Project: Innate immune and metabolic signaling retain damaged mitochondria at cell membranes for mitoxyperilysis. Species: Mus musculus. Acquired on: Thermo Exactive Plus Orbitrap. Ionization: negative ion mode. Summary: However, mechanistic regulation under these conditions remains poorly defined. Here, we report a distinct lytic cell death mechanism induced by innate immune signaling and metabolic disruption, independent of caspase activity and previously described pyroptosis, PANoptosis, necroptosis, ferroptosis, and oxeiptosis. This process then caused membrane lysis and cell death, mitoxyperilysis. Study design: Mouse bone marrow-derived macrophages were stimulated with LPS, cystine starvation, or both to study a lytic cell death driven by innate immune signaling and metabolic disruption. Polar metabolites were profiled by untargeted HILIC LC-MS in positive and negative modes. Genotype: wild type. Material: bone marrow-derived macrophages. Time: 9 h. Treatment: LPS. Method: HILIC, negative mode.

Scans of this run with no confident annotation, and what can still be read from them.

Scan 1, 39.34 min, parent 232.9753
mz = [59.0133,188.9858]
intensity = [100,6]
Ranked ion formulas (unconfirmed): C7H5O7S- (score 0.50, explains 92%). If right, neutral C7H6O7S, [M-H]-. By mass alone: 59.0133 C2H3O2-.

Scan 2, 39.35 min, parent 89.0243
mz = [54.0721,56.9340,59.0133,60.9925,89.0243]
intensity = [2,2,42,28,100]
Tentatively Glyceraldehyde, O=CC(O)CO (C3H6O3, [M-H]-). This scan alone may not settle the call. Estimated probability 0.53.
Candidates for C3H6O3 [M-H]-, with the chance of each: Glyceraldehyde, O=CC(O)CO (53%); 2-(hydroxymethyl)oxiran-2-ol, OCC1(O)CO1 (5%); oxetane-2,2-diol, OC1(O)CCO1 (4%); other (38%)
Peak formulas, by exact mass: 89.0243 = C3H5O3- (precursor); 60.9925 = CHO3-; 59.0133 = C2H3O2-

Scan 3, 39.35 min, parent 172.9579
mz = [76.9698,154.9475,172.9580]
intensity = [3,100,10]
Reads as inorganic or metal-containing ion. Estimated probability 0.80.
